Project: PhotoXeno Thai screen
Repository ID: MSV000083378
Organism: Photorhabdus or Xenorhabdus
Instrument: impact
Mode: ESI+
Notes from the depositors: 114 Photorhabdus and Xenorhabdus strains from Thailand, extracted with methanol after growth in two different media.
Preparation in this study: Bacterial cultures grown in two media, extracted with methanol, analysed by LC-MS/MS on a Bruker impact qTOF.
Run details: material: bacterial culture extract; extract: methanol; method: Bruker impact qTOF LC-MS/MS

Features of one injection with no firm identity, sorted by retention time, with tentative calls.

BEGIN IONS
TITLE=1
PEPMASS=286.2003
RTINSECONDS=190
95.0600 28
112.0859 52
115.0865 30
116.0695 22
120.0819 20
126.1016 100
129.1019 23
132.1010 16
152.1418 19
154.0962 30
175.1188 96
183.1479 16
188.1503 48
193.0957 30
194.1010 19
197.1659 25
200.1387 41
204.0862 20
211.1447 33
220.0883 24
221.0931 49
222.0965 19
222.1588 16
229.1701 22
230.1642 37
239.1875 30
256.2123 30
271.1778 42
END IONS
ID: Small ions: 116.0695 C5H10NO2+. Tentative formulas, best first: C15H28NO4+ (score 0.32, explains 45%). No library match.

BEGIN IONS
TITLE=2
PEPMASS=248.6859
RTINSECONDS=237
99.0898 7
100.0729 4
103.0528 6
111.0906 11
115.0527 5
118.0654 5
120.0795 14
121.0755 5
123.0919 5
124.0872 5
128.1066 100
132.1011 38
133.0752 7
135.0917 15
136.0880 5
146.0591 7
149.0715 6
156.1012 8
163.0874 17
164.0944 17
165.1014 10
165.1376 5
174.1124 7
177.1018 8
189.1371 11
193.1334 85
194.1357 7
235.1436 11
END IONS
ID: No formula scored well. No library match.

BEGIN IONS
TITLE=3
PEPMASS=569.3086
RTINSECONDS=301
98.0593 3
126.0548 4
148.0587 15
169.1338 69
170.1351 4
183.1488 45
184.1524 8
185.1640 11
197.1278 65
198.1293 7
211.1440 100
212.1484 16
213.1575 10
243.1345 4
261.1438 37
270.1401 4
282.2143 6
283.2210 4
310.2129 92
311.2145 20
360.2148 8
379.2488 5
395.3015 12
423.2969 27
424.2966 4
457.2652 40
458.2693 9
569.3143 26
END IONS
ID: [M+Na]+ of C24H50O13; best candidate, uncertain: dodecaethylene glycol, OCCOCCOCCOCCOCCOCCOCCOCCOCCOCCOCCOCCO. This ion alone may not settle the call.
Peak formulas, by exact mass: 379.2488 C22H35O5+; 395.3015 C20H43O7+; 423.2969 C21H43O8+; 457.2652 C20H41O11+; 569.3143 precursor

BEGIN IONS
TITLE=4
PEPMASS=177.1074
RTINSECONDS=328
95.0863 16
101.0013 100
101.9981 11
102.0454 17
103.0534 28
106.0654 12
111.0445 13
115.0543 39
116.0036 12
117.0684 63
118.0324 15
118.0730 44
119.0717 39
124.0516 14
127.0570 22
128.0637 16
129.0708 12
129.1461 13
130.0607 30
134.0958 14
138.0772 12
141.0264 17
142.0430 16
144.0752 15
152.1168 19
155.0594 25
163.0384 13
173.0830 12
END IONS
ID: No formula scored well. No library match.

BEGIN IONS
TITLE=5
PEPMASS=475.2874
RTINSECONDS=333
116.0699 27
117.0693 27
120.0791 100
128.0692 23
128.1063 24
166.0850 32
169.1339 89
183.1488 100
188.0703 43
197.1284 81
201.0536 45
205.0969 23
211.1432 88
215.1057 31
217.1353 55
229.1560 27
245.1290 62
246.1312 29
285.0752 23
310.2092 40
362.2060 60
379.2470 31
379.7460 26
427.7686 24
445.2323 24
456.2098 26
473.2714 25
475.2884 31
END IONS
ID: Ion C25H39N4O5+, likely [M+H]+ of C25H38N4O5; structure open. This scan alone may not settle the call.
Candidates for C25H38N4O5 [M+H]+, with the chance of each: CC(C)CC(N)C(=O)N1CCCC1C(=O)NC(C(=O)NC(Cc1ccccc1)C(=O)O)C(C)C (in silico) 0.07; CCC(C)C(N)C(=O)N1CCCC1C(=O)NC(C(=O)NC(Cc1ccccc1)C(=O)O)C(C)C (in silico) 0.07; not listed 0.86
Peak formulas, by exact mass: 116.0699 C5H10NO2+; 117.0693 C9H9+; 120.0791 C8H10N+; 128.0692 C6H10NO2+; 128.1063 C7H14NO+; 166.0850 C9H12NO2+; 169.1339 C9H17N2O+; 183.1488 C10H19N2O+; 188.0703 C11H10NO2+; 197.1284 C10H17N2O2+; 201.0536 C12H9O3+; 205.0969 C11H13N2O2+; 211.1432 C11H19N2O2+; 215.1057 C14H15O2+; 310.2092 C16H28N3O3+; 475.2884 precursor

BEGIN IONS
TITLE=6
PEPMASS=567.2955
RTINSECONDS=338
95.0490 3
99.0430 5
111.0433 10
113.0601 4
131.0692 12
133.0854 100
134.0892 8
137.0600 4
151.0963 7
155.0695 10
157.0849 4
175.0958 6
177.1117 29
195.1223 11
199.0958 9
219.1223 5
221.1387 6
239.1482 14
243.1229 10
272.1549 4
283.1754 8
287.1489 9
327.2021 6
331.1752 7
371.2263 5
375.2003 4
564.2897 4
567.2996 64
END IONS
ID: Tentative formulas, best first: C26H47O13+ (score 0.28, explains 96%); C30H47O8S+ (score 0.08, explains 96%). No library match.

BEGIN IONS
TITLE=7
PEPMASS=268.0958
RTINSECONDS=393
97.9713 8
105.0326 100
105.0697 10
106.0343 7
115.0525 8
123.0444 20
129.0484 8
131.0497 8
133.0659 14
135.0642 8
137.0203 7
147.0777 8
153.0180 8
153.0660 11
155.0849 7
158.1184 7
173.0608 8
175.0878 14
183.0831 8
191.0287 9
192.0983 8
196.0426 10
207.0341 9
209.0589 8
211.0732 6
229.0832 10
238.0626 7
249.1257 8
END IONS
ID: Small ions: 158.1184 C8H16NO2+, 105.0697 C8H9+. No formula scored well. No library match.

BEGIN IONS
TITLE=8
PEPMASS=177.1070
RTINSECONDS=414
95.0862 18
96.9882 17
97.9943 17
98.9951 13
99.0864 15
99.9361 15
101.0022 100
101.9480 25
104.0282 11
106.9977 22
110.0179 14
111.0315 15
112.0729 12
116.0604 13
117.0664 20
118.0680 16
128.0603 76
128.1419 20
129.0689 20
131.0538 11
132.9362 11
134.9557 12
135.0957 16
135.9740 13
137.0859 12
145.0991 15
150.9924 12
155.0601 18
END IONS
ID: Mass differences fit C2H2O to 135.0957. No formula scored well. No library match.

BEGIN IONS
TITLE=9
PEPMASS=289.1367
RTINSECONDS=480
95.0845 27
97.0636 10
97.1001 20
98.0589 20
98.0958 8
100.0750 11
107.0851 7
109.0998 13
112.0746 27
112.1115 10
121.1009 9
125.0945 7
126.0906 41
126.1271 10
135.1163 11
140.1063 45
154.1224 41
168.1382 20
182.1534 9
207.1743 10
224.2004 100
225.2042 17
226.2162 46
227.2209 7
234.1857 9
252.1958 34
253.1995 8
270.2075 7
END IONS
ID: Small ions: 126.1271 C8H16N+, 112.1115 C7H14N+, 98.0958 C6H12N+, 97.1001 C7H13+. No formula scored well. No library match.

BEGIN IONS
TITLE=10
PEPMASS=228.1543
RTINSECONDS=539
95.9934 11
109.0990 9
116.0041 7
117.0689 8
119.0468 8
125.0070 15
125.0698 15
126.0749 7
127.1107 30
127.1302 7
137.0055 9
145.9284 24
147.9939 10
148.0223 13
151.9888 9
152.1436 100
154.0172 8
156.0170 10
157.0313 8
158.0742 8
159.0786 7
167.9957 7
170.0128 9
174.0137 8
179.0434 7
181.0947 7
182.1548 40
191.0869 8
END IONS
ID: Small ions: 152.1436 C10H18N+. No formula scored well. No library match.

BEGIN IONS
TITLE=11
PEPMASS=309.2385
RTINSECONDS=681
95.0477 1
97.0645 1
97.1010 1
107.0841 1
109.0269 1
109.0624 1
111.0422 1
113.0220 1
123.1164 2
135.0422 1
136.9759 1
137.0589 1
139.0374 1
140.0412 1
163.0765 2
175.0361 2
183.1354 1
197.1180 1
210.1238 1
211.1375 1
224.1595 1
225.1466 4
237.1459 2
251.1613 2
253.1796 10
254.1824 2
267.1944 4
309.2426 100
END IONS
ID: Mass differences fit C3H6 to 267.1944. Small ions: 97.1010 C7H13+. Tentative formulas, best first: C19H33O3+ (score 0.42, explains 86%). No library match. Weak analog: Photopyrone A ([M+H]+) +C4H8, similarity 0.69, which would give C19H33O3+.
